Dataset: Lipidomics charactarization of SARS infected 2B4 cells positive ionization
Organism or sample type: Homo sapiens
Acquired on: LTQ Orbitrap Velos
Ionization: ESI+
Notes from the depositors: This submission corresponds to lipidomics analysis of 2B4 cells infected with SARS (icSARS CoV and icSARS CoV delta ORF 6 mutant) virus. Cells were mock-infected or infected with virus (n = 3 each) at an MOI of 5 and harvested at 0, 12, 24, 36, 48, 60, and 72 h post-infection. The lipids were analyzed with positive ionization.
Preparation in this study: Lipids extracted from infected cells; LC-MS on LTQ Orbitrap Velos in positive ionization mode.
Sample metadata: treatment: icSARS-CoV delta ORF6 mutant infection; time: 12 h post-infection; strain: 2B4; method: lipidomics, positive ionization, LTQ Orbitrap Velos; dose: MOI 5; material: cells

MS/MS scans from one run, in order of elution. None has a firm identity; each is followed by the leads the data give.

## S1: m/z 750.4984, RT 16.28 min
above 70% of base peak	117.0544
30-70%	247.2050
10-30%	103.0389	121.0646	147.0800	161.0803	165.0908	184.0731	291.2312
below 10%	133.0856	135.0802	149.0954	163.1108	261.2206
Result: Likely CCCCCCCCCc1ccc(OCCOCCOCCOCCOCCOCCOCCOCCOCCOCCOCC(=O)OC)cc1 (C38H68O13, [M+NH4]+). Likely class: Phenol ethers. Estimated probability 0.72.
Chance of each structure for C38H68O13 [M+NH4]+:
0.72 CCCCCCCCCc1ccc(OCCOCCOCCOCCOCCOCCOCCOCCOCCOCCOCC(=O)OC)cc1
0.05 CCCCCCCCCc1ccc(OCCOCCOCCOCCOCCOCCOCCOCCOCCOCCOCCC(=O)O)cc1
0.23 not listed
Fragment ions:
103.0389 C4H7O3+ from *COCC(=O)OC
117.0544 C5H9O3+ from *CCOCC(=O)OC
121.0646 C8H9O+
133.0856 C6H13O3+
135.0802 C9H11O+
147.0800 C10H11O+
149.0954 C10H13O+
161.0803 C7H13O4+ from *CCOCCOCC(=O)OC
163.1108 C11H15O+
165.0908 C10H13O2+
184.0731 C9H12O4+•
247.2050 C17H27O+ from *CCOc1ccc(CCCCCCCCC)cc1
261.2206 C18H29O+
291.2312 C19H31O2+ from *CCOCCOc1ccc(CCCCCCCCC)cc1

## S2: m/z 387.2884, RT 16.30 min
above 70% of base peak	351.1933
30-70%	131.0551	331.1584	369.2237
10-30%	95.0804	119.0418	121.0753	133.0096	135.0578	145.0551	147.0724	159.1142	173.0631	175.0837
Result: Ion formula C25H39O3+; adduct and structure open. A better scan would help confirm this. Some main peaks are unassigned, so the spectrum may be mixed.

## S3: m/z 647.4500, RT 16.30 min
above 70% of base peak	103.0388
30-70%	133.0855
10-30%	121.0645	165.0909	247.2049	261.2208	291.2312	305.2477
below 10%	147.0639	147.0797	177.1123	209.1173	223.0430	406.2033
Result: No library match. Ranked ion formulas (unconfirmed): C38H63O8+ 0.78. The first would be C38H62O8 as [M+H]+. Assuming C38H63O8+: assigned ions: 305.2477 C20H33O2+, 291.2312 C19H31O2+, 261.2208 C18H29O+, 247.2049 C17H27O+, 209.1173 C12H17O3+, 165.0909 C10H13O2+, 147.0797 C10H11O+, 121.0645 C8H9O+, 103.0388 C4H7O3+.

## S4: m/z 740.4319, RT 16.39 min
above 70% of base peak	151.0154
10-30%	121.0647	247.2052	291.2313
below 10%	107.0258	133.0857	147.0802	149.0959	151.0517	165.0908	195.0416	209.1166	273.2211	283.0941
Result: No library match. Ranked ion formulas (unconfirmed): C35H67NO13P+ 0.23. Small ions: 121.0647 C8H9O+.

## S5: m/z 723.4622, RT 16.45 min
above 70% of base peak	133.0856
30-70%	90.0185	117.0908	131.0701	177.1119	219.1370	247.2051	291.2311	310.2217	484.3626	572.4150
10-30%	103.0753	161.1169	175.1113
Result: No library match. Ranked ion formulas (unconfirmed): C35H67N2O13+ 0.13. Small ions: 131.0701 C6H11O3+, 103.0753 C5H11O2+.

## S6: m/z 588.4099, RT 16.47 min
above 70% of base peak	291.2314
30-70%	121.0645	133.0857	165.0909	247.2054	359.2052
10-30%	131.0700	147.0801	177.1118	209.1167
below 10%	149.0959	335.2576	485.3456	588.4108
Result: Likely formula C31H54O9 ([M+NH4]+, ion C31H58NO9+). Estimated probability 0.78.
Chance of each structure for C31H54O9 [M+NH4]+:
0.48 CCCCCCCCCc1ccc(OCCOCCOCCOCCOCCOCCOCCC(=O)OC)cc1
0.15 CCCCCCCCCc1ccc(OCCOCCOCCOCCOCCOCCOCCCC(=O)O)cc1
0.37 not listed
Fragment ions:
121.0645 C8H9O+
131.0700 C6H11O3+
147.0801 C10H11O+
149.0959 C10H13O+
165.0909 C10H13O2+
209.1167 C12H17O3+
247.2054 C17H27O+
291.2314 C19H31O2+
335.2576 C21H35O3+
359.2052 C18H31O7+
485.3456 C27H49O7+
588.4108 precursor

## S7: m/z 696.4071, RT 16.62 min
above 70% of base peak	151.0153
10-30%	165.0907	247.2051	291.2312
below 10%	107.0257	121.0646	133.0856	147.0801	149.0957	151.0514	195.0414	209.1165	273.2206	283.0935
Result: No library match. Ranked ion formulas (unconfirmed): C33H63NO12P+ 0.25.

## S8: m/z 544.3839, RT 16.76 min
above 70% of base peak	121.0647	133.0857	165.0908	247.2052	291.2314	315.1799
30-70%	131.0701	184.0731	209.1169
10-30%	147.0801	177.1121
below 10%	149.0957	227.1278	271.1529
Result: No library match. Ranked ion formulas (unconfirmed): C29H54NO8+ 0.76. Assuming C29H54NO8+: fragment formulas: 315.1799 C16H27O6+, 291.2314 C19H31O2+, 271.1529 C14H23O5+, 247.2052 C17H27O+, 227.1278 C12H19O4+, 209.1169 C12H17O3+, 165.0908 C10H13O2+, 149.0957 C10H13O+, 147.0801 C10H11O+, 131.0701 C6H11O3+, 121.0647 C8H9O+.

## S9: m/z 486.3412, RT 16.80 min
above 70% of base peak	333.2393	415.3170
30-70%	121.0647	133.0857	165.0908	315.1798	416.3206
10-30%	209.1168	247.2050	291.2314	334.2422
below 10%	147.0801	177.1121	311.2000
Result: Likely formula C26H44O7 ([M+NH4]+, ion C26H48NO7+).

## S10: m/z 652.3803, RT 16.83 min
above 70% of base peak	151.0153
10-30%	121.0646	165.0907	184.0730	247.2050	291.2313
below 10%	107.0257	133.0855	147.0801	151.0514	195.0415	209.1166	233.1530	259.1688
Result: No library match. Ranked ion formulas (unconfirmed): C31H59NO11P+ 0.63; C36H55NNaO8+ 0.09. Assuming C31H59NO11P+: assigned ions: 291.2313 C19H31O2+, 259.1688 C17H23O2+, 247.2050 C17H27O+, 233.1530 C15H21O2+, 209.1166 C12H17O3+, 195.0415 C6H12O5P+, 184.0730 C5H15NO4P+, 165.0907 C10H13O2+, 151.0514 C5H12O3P+, 151.0153 C4H8O4P+, 147.0801 C10H11O+, 133.0855 C6H13O3+, 121.0646 C8H9O+.

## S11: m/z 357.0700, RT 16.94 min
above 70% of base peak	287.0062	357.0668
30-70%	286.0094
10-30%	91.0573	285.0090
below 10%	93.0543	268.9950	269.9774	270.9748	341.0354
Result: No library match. Ranked ion formulas (unconfirmed): C18H14FN2O3S+ 0.20.

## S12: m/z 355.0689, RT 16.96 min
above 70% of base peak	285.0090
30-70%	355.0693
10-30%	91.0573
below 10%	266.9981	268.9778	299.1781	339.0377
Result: Likely siloxane background ion. Estimated probability 0.95.

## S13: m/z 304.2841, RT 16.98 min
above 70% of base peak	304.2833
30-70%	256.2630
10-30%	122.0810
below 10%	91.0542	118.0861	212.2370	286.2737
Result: [M+H]+ of C17H37NO3; a weak lead is N,N-bis(2-hydroxyethyl)tridecan-1-amine oxide, CCCCCCCCCCCCC[N+]([O-])(CCO)CCO or something close to it. Likely class: Organonitrogen compounds. Estimated probability 0.52.
Chance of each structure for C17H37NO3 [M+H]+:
0.39 N,N-bis(2-hydroxyethyl)tridecan-1-amine oxide, CCCCCCCCCCCCC[N+]([O-])(CCO)CCO
0.61 not listed
Fragment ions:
91.0542 C7H7+
118.0861 C5H12NO2+
122.0810 C4H12NO3+
212.2370 C14H30N+ (loss of C3H8O3)
256.2630 C16H34NO+ (loss of CH4O2)
286.2737 C17H36NO2+ (loss of H2O)
304.2833 precursor

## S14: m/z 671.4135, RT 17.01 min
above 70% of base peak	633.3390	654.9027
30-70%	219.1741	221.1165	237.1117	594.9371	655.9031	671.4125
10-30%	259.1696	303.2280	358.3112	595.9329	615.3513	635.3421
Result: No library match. No formula scored well. Precursor loses C4H8 to 615.3513.

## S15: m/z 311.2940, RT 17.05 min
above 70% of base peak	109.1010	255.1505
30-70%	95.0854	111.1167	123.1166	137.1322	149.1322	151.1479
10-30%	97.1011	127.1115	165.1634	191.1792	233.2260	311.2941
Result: Likely formula C20H38O2 ([M+H]+, ion C20H39O2+). Estimated probability 0.82.
Fragment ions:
95.0854 C7H11+
97.1011 C7H13+
109.1010 C8H13+
111.1167 C8H15+
123.1166 C9H15+
127.1115 C8H15O+
137.1322 C10H17+
149.1322 C11H17+
151.1479 C11H19+
165.1634 C12H21+
233.2260 C17H29+ (loss of C3H10O2)
311.2941 precursor

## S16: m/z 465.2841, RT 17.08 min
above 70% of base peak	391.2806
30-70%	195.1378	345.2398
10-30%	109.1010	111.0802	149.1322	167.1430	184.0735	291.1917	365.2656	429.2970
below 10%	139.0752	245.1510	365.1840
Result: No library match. No formula scored well. Small ions: 167.1430 C11H19O+, 149.1322 C11H17+, 109.1010 C8H13+.

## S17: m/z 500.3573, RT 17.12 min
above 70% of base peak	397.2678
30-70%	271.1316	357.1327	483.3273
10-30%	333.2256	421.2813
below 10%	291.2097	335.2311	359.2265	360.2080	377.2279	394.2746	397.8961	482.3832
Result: Ion formula C27H50NO7+; adduct and structure open. A better scan would help confirm this. Some main peaks are unassigned, so the spectrum may be mixed.

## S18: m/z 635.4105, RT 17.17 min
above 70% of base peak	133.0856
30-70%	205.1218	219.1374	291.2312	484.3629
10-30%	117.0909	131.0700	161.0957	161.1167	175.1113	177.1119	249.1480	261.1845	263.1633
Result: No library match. Ranked ion formulas (unconfirmed): C31H59N2O11+ 0.17. Small ions: 117.0909 C6H13O2+.

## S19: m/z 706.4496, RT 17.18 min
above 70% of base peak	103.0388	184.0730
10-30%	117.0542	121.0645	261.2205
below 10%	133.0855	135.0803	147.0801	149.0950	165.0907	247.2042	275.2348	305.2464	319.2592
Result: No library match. No formula scored well. Small ions: 117.0542 C5H9O3+, 103.0388 C4H7O3+.

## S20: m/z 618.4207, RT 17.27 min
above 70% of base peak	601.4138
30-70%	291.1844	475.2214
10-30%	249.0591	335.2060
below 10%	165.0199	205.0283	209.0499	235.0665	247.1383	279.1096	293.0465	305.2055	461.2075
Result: Ion formula probably C32H60NO10+. A better scan would help confirm this.

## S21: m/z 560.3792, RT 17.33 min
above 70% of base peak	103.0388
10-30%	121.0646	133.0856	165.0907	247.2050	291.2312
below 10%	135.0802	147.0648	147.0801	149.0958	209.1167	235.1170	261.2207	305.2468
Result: [M+NH4]+ of C29H50O9; a weak lead is CCCCCCCCCc1ccc(OCCOCCOCCOCCOCCOCCOCC(=O)O)cc1 or something close to it. Estimated probability 0.50.
Chance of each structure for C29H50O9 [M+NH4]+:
0.13 CCCCCCCCCc1ccc(OCCOCCOCCOCCOCCOCCOCC(=O)O)cc1
0.06 CCC(C)CCC(CC)c1ccc(OCCOCCOCCOCCOCCOCCOCC(=O)O)cc1
0.81 not listed
Fragment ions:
103.0388 C4H7O3+
121.0646 C8H9O+
133.0856 C6H13O3+
147.0648 C6H11O4+
147.0801 C10H11O+
149.0958 C10H13O+
165.0907 C10H13O2+
209.1167 C12H17O3+
247.2050 C17H27O+
261.2207 C18H29O+
291.2312 C19H31O2+
305.2468 C20H33O2+

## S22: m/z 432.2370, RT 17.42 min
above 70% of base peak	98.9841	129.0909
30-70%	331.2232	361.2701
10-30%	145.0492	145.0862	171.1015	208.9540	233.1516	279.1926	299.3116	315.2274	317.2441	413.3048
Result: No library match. No formula scored well. Small ions: 171.1015 C9H15O3+, 145.0862 C7H13O3+, 129.0909 C7H13O2+.

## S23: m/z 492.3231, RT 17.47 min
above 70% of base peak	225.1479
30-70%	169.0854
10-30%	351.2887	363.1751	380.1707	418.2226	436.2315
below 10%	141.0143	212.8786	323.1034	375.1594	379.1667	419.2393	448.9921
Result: Ion formula probably C28H47NO4P+. A better scan would help confirm this.

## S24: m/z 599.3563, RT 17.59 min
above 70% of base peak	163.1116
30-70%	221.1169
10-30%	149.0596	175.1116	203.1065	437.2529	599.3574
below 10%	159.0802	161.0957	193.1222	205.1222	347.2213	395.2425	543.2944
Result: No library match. Ranked ion formulas (unconfirmed): C35H51O8+ 0.75. The first would be C35H50O8 as [M+H]+. Assuming C35H51O8+: main product ions: 543.2944 C31H43O8+, 437.2529 C24H37O7+, 395.2425 C22H35O6+, 347.2213 C21H31O4+, 221.1169 C13H17O3+, 205.1222 C13H17O2+, 203.1065 C13H15O2+, 193.1222 C12H17O2+, 175.1116 C12H15O+, 163.1116 C11H15O+, 161.0957 C11H13O+, 149.0596 C9H9O2+.

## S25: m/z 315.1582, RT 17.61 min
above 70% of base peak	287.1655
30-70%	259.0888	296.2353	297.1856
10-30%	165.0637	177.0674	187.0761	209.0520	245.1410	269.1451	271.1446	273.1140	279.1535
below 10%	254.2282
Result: Ion formula probably C19H23O4+.

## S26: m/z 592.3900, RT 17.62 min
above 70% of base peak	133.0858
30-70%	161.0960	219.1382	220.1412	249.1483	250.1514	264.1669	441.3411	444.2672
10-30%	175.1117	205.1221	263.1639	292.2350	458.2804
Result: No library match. No formula scored well. Small ions: 133.0858 C6H13O3+. Often a marker: 133.0858 (polyethylene glycol unit); isomers are possible.

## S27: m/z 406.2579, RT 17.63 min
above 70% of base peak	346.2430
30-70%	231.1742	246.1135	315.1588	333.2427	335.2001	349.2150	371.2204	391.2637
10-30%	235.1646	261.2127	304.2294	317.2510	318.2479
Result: Ion formula probably C23H36NO5+.

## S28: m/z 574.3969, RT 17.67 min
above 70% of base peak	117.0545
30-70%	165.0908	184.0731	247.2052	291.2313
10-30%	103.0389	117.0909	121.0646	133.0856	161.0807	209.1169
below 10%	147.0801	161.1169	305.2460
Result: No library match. No formula scored well. Small ions: 121.0646 C8H9O+, 117.0909 C6H13O2+, 117.0545 C5H9O3+, 103.0389 C4H7O3+.

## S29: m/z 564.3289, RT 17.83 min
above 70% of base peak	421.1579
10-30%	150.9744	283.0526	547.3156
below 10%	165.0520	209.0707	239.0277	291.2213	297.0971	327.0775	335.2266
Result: Ion formula probably C25H52NNaO9P+. Another ion of the same compound would help confirm this. Estimated probability 0.50.
Fragment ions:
421.1579 C16H31NaO9P+
